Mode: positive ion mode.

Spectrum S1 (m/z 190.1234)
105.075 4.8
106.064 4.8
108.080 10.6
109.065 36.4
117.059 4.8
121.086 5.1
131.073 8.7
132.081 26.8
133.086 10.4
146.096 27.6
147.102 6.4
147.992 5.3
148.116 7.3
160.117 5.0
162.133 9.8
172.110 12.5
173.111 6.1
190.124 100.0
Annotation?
The ion is C12H16NO+. RT 3.8 min.

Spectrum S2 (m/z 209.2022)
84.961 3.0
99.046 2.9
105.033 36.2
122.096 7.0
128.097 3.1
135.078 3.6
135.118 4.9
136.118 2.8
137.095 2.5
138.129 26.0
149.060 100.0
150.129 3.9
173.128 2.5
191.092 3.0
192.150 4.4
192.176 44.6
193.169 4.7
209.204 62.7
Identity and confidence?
Neutral losses: NH3 to 192.176. Small ions: 138.129 C9H16N+, 122.096 C8H12N+. Formula: undetermined. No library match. RT 3.3 min.

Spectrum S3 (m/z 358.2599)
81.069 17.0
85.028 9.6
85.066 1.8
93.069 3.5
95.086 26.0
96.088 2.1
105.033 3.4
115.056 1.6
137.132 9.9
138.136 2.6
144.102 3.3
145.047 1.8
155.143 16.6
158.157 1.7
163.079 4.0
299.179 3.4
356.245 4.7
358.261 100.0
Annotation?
Likely formula C19H35NO5 ([M+H]+, ion C19H36NO5+). Confidence 0.74. RT 3.4 min.
Peak formulas, by exact mass: 81.069 C6H9+ | 85.028 C4H5O2+ | 85.066 C5H9O+ | 95.086 C7H11+ | 105.033 C7H5O+ | 137.132 C10H17+ | 144.102 C7H14NO2+ | 155.143 C10H19O+ | 358.261 C19H36NO5+ precursor

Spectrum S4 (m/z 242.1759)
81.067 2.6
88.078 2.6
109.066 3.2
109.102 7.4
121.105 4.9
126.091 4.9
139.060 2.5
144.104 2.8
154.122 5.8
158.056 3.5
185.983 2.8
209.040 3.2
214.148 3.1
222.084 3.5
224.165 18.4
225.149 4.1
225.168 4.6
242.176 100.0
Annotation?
The ion is C13H24NO3+. RT 3.3 min.

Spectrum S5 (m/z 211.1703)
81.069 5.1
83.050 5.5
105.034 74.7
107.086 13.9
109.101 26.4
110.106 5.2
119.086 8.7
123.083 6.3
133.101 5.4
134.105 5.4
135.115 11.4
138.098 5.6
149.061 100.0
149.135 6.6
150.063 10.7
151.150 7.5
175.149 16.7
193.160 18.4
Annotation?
The ion is C13H23O2+. A better scan would help confirm this. RT 3.3 min.

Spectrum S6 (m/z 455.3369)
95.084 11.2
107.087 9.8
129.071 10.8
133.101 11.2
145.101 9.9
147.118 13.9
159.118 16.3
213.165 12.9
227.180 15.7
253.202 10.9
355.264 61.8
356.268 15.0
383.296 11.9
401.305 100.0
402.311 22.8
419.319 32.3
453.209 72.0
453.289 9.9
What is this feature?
Likely formula C26H46O6 ([M+H]+, ion C26H47O6+). Confidence 0.75. RT 3.5 min.
Peak formulas, by exact mass: 107.087 C8H11+ | 129.071 C10H9+ | 145.101 C11H13+ | 147.118 C11H15+ | 159.118 C12H15+ | 213.165 C16H21+ | 227.180 C17H23+ | 355.264 C24H35O2+ (C2H12O4 lost) | 383.296 C26H39O2+ (H8O4 lost) | 401.305 C26H41O3+ (3 H2O lost) | 419.319 C26H43O4+ (2 H2O lost)
Candidates for C26H46O6 [M+H]+, with the chance of each: 27-Norcholestanehexol, CC(CCC(O)C(O)CO)C1CCC2C3C(O)CC4CC(O)CCC4(C)C3CC(O)C12C, p=0.26 | other, p=0.74

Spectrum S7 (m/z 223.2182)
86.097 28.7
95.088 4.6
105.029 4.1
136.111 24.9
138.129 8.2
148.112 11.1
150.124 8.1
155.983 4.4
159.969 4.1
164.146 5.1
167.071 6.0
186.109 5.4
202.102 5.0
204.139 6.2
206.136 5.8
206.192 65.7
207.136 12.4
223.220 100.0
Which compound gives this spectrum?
Neutral losses: NH3 to 206.192. Small ions: 86.097 C5H12N+. Formula: undetermined. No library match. RT 3.5 min.

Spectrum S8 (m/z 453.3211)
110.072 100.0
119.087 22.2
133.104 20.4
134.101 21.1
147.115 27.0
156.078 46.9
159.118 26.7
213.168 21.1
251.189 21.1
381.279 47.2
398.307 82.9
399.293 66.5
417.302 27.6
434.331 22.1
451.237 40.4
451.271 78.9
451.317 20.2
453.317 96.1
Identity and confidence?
Neutral losses: 2 H2O to 417.302. Small ions: 159.118 C12H15+. Formula: undetermined. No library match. RT 3.3 min.

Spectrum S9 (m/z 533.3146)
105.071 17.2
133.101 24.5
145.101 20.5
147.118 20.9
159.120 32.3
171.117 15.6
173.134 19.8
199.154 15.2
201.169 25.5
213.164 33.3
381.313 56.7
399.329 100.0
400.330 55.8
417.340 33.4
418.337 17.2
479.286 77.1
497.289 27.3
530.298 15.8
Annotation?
Likely formula C27H48O8S ([M+H]+, ion C27H49O8S+). Confidence 0.79. RT 3.8 min.
Peak formulas, by exact mass: 105.071 C8H9+ | 133.101 C10H13+ | 145.101 C11H13+ | 147.118 C11H15+ | 159.120 C9H19S+ | 171.117 C13H15+ | 173.134 C13H17+ | 201.169 C12H25S+ | 213.164 C16H21+ | 399.329 C24H47O2S+ (C3H2O6 lost) | 417.340 C24H49O3S+ (C3O5 lost) | 479.286 C27H43O5S+ (3 H2O lost)

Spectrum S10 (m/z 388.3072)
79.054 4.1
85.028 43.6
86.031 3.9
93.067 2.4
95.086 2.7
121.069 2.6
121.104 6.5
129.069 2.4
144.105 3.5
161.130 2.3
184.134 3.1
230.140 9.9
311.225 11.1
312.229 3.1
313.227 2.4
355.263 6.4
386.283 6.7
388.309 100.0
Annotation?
Ion formula probably C21H42NO5+. Confidence 0.61. RT 3.7 min.
Peak formulas, by exact mass: 79.054 C6H7+ | 85.028 C4H5O2+ | 95.086 C7H11+ | 184.134 C10H18NO2+ | 230.140 C11H20NO4+ (C10H22O lost) | 311.225 C18H31O4+ (C3H11NO lost) | 388.309 C21H42NO5+ precursor

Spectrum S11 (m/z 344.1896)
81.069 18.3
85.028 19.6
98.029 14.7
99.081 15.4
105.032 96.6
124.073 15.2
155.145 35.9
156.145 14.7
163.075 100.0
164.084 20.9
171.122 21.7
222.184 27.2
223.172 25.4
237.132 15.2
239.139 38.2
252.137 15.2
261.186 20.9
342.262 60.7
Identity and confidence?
Formula: undetermined. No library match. RT 3.8 min.

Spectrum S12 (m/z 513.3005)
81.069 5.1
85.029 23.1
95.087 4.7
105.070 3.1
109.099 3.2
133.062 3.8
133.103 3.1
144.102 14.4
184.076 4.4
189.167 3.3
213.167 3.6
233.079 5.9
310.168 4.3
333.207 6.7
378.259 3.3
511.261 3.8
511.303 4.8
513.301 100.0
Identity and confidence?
Small ions: 105.070 C8H9+, 85.029 C4H5O2+. Formula: undetermined. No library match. RT 3.4 min.

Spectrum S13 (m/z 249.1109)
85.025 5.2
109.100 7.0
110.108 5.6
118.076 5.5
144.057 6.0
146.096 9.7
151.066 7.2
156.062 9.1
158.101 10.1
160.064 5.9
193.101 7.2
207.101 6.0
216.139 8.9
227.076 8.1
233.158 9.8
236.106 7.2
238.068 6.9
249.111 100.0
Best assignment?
Ion formula probably C12H18NaO4+. A better scan would help confirm this. RT 3.3 min.

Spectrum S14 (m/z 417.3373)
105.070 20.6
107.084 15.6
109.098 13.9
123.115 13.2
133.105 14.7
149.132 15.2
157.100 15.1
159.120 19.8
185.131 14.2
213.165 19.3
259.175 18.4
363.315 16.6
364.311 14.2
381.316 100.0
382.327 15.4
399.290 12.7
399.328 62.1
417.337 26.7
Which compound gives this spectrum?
The ion is C27H45O3+. RT 4.0 min.

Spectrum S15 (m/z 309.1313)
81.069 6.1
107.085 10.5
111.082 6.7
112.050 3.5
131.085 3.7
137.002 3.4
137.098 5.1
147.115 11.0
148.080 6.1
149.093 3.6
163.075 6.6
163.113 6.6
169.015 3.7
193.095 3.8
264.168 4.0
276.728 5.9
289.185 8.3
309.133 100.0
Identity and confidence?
Ion formula probably C14H22NaO6+. A better scan would help confirm this. RT 4.0 min.

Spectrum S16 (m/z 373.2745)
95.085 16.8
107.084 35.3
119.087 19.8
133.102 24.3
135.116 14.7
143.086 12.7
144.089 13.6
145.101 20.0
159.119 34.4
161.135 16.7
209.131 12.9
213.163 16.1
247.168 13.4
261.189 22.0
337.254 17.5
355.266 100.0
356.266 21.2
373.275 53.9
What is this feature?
The ion is C24H37O3+. RT 3.5 min.

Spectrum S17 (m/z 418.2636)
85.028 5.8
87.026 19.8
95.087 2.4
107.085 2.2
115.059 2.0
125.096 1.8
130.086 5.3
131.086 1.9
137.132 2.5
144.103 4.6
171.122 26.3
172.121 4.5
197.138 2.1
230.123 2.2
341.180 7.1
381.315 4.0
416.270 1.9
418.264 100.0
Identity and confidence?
Small ions: 144.103 C7H14NO2+, 137.132 C10H17+, 131.086 C10H11+, 107.085 C8H11+, 85.028 C4H5O2+. Formula candidates: C21H40NO5S+ 0.45. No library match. RT 3.7 min.

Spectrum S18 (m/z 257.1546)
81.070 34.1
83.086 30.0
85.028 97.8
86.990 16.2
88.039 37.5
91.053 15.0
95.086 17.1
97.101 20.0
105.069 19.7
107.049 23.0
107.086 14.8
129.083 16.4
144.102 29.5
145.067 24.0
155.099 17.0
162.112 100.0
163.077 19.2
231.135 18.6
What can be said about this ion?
Ion formula probably C17H21O2+. A better scan would help confirm this. RT 3.4 min.

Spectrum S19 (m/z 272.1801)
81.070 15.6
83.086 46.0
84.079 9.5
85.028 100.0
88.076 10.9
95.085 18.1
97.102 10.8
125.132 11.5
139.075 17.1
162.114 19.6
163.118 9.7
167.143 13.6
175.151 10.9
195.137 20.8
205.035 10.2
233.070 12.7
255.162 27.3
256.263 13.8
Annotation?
Small ions: 125.132 C9H17+, 97.102 C7H13+, 88.076 C4H10NO+, 83.086 C6H11+, 81.070 C6H9+. Formula: undetermined. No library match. RT 3.8 min.

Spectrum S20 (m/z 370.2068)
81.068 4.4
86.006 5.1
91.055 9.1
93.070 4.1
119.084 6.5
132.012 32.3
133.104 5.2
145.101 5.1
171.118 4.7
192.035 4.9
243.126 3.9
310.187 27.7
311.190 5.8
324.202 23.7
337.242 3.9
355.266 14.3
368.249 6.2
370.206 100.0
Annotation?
Ion formula probably C19H32NO4S+. A better scan would help confirm this. RT 4.0 min.

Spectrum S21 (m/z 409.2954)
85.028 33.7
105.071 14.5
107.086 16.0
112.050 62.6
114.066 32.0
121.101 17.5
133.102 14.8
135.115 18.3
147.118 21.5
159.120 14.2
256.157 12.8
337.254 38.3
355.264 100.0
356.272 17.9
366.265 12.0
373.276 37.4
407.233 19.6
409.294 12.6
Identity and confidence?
The ion is C24H41O5+. Likely class: Steroids and steroid derivatives. Confidence 0.98. RT 3.8 min.
Peak formulas, by exact mass: 85.028 C4H5O2+ | 105.071 C8H9+ | 107.086 C8H11+ | 121.101 C9H13+ | 133.102 C10H13+ | 147.118 C11H15+ | 337.254 C24H33O+ (H8O4 lost) | 355.264 C24H35O2+ (3 H2O lost) | 356.272 C24H36O2+• | 373.276 C24H37O3+ (2 H2O lost) | 409.294 C24H41O5+ precursor
Candidates for C24H40O5 [M+H]+, with the chance of each: Muricholic acid, CC(CCC(=O)O)C1CCC2C3C(O)C(O)C4CC(O)CCC4(C)C3CCC12C, p=0.07 | 3a,7a,14a-(OH)3-5b-cholanic acid, CC(CCC(=O)O)C1CCC2(O)C3C(O)CC4CC(O)CCC4(C)C3CCC12C, p=0.05 | CC(CCC(=O)O)C1CCC2C3CCC4(O)CC(O)CCC4(C)C3CC(O)C12C, p=0.04 | cholic acid, CC(CCC(=O)O)C1CCC2C3C(O)CC4CC(O)CCC4(C)C3CC(O)C12C, p=0.03 | other, p=0.81

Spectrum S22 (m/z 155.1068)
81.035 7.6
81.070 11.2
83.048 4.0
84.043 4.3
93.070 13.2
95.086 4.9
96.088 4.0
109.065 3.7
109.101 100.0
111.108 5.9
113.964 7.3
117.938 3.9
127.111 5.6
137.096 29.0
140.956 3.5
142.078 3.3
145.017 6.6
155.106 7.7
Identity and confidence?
Likely formula C9H14O2 ([M+H]+, ion C9H15O2+). A better scan would help confirm this. Confidence 0.91. RT 3.8 min.
Peak formulas, by exact mass: 81.070 C6H9+ (C3H6O2 lost) | 93.070 C7H9+ (C2H6O2 lost) | 95.086 C7H11+ (C2H4O2 lost) | 109.101 C8H13+ (CH2O2 lost) | 137.096 C9H13O+ (H2O lost) | 155.106 C9H15O2+ precursor
Candidates for C9H14O2 [M+H]+, with the chance of each: 4-methyl-2-propan-2-yl-2,3-dihydropyran-6-one, CC1=CC(=O)OC(C(C)C)C1, p=0.34 | 2-nonen-4-olide, CCCCCC1C=CC(=O)O1, p=0.14 | 2-butan-2-yl-2,3-dihydropyran-6-one, CCC(C)C1CC=CC(=O)O1, p=0.03 | 2-butyl-3-methyl-2H-furan-5-one, CCCCC1OC(=O)C=C1C, p=0.03 | 2-(3-methylcyclohexen-1-yl)acetic acid, CC1C=C(CC(=O)O)CCC1, p=0.03 | other, p=0.43

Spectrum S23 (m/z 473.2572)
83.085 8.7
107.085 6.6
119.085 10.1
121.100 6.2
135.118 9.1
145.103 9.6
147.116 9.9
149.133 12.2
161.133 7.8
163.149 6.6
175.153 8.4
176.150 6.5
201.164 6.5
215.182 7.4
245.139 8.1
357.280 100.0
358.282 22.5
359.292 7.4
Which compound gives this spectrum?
The ion is C24H41O7S+. A better scan would help confirm this. RT 4.0 min.

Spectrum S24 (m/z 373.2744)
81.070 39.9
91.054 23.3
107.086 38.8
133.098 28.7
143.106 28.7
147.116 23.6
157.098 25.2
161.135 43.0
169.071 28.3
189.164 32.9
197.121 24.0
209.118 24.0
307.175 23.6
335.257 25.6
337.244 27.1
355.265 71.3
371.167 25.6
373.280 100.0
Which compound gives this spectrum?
Neutral losses: H2O to 355.265. Small ions: 107.086 C8H11+, 91.054 C7H7+, 81.070 C6H9+. Formula: undetermined. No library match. RT 3.9 min.

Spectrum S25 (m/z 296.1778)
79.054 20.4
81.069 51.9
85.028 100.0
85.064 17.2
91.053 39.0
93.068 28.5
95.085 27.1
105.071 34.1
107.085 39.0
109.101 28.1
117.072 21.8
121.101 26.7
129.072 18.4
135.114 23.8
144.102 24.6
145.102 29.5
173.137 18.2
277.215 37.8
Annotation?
Small ions: 145.102 C11H13+, 121.101 C9H13+, 109.101 C8H13+, 85.028 C4H5O2+, 81.069 C6H9+, 79.054 C6H7+. Formula: undetermined. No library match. RT 4.0 min.

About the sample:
Organism or sample type: Homo sapiens
Instrument: maXis
Study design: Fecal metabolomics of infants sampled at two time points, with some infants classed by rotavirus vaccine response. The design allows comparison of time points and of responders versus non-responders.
Recent antibiotic use: Never
Extract: ethanol extraction
Material: stool
Clinical group: rotavirus vaccine responder
Dataset: CMI - UVA Fecal Metabolomics 10.11.2018
Repository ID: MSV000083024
